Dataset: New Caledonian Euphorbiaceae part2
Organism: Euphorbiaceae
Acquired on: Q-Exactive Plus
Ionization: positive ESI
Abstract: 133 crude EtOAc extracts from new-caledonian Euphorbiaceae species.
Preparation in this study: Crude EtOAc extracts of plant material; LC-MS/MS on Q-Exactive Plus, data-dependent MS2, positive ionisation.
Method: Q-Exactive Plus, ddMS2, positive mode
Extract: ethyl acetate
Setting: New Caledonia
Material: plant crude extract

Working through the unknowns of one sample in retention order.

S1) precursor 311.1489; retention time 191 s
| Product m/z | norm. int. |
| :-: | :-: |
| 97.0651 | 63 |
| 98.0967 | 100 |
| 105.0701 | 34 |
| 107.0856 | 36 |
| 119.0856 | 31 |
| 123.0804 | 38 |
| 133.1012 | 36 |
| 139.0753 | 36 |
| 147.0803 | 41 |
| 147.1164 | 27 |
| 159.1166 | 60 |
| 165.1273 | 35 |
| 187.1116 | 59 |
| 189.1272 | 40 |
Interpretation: Low-mass fragments fit 159.1166 C12H15+, 147.1164 C11H15+, 133.1012 C10H13+, 123.0804 C8H11O+, 119.0856 C9H11+, 107.0856 C8H11+, 105.0701 C8H9+, 98.0967 C6H12N+, 97.0651 C6H9O+. No formula scored well. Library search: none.

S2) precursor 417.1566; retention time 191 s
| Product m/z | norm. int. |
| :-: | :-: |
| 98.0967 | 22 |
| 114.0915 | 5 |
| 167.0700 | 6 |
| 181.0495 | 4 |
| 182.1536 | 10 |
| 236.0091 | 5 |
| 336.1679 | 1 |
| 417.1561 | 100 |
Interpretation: Low-mass fragments fit 114.0915 C6H12NO+, 98.0967 C6H12N+. No formula scored well. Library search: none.

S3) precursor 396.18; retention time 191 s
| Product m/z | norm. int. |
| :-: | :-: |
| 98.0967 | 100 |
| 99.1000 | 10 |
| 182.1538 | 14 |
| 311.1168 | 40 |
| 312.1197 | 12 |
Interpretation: Tentatively CC(C)CC(=O)N1CCCC(COc2cccc3c2C(N)=NS(=O)(=O)N3)C1 (C18H26N4O4S, [M+H]+). What was isolated is the M+1 isotope of that ion. (p = 0.60)

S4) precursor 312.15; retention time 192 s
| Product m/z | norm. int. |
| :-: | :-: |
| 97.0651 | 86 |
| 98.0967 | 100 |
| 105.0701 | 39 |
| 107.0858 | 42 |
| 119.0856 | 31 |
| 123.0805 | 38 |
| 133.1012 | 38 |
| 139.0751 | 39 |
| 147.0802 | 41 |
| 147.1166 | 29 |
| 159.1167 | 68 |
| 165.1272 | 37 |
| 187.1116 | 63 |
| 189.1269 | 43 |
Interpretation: Low-mass fragments fit 159.1167 C12H15+, 147.1166 C11H15+, 133.1012 C10H13+, 119.0856 C9H11+, 107.0858 C8H11+, 105.0701 C8H9+, 98.0967 C6H12N+, 97.0651 C6H9O+. No formula scored well. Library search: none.

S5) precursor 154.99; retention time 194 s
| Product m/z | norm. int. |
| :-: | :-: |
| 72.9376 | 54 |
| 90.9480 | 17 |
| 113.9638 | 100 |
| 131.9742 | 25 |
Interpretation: Reads as inorganic or metal-containing ion. (p = 0.80)

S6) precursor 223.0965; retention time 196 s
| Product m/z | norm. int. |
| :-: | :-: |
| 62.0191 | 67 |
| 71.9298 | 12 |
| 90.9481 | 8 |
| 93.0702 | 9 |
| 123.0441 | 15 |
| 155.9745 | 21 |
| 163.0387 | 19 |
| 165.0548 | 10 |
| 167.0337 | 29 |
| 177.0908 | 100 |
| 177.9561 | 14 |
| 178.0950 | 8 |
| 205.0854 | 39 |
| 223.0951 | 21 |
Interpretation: Low-mass fragments fit 123.0441 C7H7O2+, 93.0702 C7H9+. No formula scored well. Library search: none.

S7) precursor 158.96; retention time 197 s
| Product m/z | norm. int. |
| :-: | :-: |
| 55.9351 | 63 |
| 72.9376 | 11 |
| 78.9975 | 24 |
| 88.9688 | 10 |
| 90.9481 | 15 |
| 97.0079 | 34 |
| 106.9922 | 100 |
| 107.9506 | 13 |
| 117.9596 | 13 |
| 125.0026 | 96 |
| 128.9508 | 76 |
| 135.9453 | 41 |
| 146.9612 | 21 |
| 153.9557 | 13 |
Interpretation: Reads as inorganic or metal-containing ion. (p = 0.80)

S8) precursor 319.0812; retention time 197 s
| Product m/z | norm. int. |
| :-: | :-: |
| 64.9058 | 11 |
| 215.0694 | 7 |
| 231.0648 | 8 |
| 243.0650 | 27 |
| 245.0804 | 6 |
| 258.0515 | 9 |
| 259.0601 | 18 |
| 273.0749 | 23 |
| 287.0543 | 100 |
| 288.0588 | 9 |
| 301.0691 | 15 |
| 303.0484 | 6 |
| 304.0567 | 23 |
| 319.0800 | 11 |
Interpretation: No formula scored well. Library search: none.

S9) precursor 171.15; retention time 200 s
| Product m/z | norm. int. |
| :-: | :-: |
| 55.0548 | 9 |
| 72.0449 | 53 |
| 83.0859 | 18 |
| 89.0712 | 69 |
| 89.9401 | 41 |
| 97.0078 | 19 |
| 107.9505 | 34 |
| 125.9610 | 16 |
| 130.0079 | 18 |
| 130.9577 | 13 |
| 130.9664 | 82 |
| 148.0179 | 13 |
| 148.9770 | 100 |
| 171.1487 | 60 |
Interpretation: Low-mass fragments fit 89.0712 C3H9N2O+, 83.0859 C6H11+, 72.0449 C3H6NO+, 55.0548 C4H7+. No formula scored well. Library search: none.

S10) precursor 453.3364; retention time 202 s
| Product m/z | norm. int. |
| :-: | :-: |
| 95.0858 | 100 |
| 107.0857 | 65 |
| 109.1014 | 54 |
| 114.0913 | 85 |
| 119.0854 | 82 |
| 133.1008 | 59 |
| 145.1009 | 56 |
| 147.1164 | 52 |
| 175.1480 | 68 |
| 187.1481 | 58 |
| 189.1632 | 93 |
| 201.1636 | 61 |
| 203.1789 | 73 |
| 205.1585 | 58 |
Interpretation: Low-mass fragments fit 145.1009 C11H13+, 133.1008 C10H13+, 119.0854 C9H11+, 114.0913 C6H12NO+, 109.1014 C8H13+, 107.0857 C8H11+, 95.0858 C7H11+. No formula scored well. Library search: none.

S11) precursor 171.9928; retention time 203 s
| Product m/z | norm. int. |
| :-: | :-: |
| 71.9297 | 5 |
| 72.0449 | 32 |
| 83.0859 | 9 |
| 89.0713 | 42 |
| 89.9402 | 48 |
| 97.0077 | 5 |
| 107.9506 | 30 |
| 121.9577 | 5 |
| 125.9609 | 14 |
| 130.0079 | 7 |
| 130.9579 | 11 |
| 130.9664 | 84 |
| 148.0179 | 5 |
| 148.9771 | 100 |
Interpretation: Reads as inorganic or metal-containing ion. (p = 0.80)

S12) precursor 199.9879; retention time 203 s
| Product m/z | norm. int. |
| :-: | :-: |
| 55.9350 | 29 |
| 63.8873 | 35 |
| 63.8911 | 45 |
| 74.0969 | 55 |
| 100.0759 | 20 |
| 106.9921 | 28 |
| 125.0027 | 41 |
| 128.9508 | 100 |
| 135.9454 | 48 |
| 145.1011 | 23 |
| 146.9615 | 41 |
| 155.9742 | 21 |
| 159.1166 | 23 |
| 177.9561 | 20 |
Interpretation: Reads as iron adduct ion (FeC5H8N2O3+). (p = 0.96)

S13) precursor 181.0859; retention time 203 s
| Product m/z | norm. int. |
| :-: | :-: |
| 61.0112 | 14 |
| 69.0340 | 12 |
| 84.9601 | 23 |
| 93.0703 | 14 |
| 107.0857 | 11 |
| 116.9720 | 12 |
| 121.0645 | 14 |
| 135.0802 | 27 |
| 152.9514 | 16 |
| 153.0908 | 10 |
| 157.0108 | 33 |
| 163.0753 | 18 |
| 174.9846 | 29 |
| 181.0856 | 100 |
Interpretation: Low-mass fragments fit 107.0857 C8H11+, 93.0703 C7H9+, 69.0340 C4H5O+. No formula scored well. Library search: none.

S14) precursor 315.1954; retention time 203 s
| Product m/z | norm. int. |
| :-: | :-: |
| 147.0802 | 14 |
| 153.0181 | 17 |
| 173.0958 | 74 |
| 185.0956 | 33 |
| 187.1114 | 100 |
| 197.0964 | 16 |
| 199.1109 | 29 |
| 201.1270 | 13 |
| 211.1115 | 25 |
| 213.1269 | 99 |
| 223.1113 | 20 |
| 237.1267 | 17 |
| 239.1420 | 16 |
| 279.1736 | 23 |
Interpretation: No formula scored well. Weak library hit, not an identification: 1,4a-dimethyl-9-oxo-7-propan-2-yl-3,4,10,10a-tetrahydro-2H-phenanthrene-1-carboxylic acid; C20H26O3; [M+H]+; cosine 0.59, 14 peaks.

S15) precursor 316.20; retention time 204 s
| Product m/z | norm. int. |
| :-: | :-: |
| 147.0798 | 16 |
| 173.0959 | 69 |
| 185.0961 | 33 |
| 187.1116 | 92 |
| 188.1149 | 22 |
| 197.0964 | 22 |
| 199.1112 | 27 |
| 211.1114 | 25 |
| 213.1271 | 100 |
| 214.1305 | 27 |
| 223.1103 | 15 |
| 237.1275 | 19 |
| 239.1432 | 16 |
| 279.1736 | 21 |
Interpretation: No formula scored well. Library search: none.
